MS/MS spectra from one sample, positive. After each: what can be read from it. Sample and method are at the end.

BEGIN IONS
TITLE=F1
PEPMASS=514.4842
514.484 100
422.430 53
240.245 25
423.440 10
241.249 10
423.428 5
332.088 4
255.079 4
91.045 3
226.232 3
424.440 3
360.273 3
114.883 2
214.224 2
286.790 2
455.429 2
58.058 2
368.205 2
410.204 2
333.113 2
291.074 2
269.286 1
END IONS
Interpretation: Tentative formulas, best first: C31H64NO4+ 0.62. RT = 162 s Energy setting: 15.

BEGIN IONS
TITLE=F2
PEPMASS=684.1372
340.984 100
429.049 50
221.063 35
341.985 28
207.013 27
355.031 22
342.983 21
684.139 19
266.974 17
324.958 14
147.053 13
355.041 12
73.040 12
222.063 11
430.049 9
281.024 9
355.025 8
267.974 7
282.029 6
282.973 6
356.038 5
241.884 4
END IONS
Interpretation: Not annotated. RT = 156 s Energy setting: 15.

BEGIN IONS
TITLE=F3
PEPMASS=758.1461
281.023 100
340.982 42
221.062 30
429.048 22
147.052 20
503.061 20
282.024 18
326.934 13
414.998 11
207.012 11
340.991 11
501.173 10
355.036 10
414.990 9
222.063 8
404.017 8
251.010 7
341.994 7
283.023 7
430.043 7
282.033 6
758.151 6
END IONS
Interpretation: Tentative formulas, best first: C34H33NO17P+ 0.28. RT = 106 s Energy setting: 15.

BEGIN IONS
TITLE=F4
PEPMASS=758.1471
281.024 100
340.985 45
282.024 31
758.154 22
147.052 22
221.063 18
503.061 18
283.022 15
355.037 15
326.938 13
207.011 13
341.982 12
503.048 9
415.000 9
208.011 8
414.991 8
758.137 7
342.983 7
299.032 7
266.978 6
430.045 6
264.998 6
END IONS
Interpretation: Tentative formulas, best first: C34H33NO17P+ 0.30. RT = 138 s Energy setting: 15.

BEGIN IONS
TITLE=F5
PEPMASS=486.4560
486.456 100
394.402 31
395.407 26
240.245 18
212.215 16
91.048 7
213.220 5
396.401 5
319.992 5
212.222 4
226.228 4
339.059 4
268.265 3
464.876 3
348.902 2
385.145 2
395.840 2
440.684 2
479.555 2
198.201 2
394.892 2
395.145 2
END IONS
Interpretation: Tentative formulas, best first: C29H60NO4+ 0.14. RT = 143 s Energy setting: 15.

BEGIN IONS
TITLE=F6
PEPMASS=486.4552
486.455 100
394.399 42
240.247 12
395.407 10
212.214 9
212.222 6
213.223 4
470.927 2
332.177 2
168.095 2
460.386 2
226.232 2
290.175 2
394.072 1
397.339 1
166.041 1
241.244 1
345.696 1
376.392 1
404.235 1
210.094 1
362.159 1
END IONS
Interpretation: Tentative formulas, best first: C29H60NO4+ 0.12. RT = 154 s Energy setting: 15.

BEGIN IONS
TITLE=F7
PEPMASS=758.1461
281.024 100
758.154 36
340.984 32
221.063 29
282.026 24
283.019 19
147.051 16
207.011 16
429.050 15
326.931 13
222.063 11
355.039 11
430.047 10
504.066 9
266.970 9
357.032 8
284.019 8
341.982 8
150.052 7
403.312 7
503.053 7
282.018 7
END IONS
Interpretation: Tentative formulas, best first: C34H33NO17P+ 0.27. RT = 106 s Energy setting: 15.

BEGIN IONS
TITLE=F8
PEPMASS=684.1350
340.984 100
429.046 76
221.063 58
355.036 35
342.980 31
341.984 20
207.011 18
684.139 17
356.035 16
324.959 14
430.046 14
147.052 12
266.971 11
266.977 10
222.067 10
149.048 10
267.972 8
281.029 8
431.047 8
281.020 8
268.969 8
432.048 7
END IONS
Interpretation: Tentative formulas, best first: C32H30NO14S+ 0.15. RT = 176 s Energy setting: 15.

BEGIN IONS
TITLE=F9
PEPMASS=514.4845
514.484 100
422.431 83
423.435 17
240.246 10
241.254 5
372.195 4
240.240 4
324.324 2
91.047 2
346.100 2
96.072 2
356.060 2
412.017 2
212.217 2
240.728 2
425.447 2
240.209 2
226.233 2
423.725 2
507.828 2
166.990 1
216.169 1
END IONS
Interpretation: Tentative formulas, best first: C31H64NO4+ 0.59. Assuming C31H64NO4+: main product ions: 422.431 C28H56NO+, 241.254 C16H33O+. RT = 152 s Energy setting: 15.

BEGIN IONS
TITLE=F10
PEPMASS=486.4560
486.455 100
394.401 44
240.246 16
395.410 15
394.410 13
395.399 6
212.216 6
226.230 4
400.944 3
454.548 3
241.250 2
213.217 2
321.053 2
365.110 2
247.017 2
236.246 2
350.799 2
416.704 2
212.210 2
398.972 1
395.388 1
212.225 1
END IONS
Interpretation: Tentative formulas, best first: C29H60NO4+ 0.13. RT = 125 s Energy setting: 15.

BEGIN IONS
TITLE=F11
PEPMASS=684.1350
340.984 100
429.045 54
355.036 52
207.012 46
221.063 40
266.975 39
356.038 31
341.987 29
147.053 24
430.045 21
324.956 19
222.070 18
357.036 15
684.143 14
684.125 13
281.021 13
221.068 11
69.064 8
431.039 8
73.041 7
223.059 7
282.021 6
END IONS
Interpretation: Tentative formulas, best first: C35H26NO14+ 0.31. RT = 145 s Energy setting: 15.

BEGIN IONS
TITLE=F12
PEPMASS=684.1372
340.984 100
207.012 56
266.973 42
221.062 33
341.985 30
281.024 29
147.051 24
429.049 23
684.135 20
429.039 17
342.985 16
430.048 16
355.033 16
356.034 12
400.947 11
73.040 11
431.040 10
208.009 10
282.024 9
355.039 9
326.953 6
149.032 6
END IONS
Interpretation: No annotation. RT = 156 s Energy setting: 15.

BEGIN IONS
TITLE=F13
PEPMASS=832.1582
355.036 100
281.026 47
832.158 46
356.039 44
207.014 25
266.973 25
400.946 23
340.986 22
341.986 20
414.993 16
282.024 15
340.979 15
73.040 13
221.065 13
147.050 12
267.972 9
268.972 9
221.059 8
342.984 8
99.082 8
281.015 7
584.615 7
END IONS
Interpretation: Unknown. RT = 145 s Energy setting: 15.

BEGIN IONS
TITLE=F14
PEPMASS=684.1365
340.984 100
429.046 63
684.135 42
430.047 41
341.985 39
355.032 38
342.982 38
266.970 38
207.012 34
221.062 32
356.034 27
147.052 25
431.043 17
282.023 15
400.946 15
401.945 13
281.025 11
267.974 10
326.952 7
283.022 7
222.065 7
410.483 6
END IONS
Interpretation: Tentative formulas, best first: C26H31NNaO19+ 0.12. RT = 125 s Energy setting: 15.

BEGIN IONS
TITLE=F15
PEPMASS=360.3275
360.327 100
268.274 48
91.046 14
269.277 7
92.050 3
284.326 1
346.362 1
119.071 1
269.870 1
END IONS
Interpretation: Tentative formulas, best first: C24H42NO+ 0.40. RT = 170 s Energy setting: 15.

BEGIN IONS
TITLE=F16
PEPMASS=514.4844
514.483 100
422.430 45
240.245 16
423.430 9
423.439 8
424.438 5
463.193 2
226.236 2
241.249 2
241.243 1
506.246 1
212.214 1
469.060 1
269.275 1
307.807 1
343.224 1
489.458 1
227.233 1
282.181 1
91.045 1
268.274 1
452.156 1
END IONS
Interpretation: Tentative formulas, best first: C31H64NO4+ 0.46. RT = 131 s Energy setting: 15.

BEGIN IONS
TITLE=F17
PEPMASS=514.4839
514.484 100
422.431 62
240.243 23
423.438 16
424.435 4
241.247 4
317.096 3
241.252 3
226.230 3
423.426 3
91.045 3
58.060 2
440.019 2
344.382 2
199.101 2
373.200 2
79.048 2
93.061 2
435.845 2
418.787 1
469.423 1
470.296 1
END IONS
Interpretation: Tentative formulas, best first: C31H64NO4+ 0.60. Assuming C31H64NO4+: peaks explained: 422.431 C28H56NO+, 241.252 C16H33O+. RT = 141 s Energy setting: 15.

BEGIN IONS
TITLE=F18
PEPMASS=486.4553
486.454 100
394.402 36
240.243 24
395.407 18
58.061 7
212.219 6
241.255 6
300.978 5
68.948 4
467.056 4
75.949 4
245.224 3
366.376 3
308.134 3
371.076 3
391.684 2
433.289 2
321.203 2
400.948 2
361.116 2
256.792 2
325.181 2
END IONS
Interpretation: Tentative formulas, best first: C29H60NO4+ 0.12. RT = 174 s Energy setting: 15.

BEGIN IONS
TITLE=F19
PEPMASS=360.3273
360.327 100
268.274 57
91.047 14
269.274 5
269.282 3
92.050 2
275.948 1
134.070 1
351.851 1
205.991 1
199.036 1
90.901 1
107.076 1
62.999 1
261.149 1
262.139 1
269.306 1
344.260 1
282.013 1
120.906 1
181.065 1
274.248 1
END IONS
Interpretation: Tentative formulas, best first: C24H42NO+ 0.46. RT = 84 s Energy setting: 15.

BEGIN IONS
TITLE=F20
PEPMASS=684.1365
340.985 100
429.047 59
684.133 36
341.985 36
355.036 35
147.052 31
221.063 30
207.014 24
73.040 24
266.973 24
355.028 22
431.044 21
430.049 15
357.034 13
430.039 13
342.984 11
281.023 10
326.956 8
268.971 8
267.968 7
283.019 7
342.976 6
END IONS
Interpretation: No annotation. RT = 125 s Energy setting: 15.

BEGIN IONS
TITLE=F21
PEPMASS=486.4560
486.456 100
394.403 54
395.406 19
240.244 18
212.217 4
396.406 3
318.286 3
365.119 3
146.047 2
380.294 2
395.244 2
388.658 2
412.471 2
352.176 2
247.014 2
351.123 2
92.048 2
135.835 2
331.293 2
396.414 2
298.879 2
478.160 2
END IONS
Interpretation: Tentative formulas, best first: C29H60NO4+ 0.15. RT = 124 s Energy setting: 15.

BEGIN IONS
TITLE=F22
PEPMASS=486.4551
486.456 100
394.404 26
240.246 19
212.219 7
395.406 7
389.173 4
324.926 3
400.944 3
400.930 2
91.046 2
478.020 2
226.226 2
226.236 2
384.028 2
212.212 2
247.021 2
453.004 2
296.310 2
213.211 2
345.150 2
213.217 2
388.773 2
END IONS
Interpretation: Tentative formulas, best first: C29H60NO4+ 0.10. RT = 165 s Energy setting: 15.

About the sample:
Mass spectrometer: Waters SYNAPT G2-S
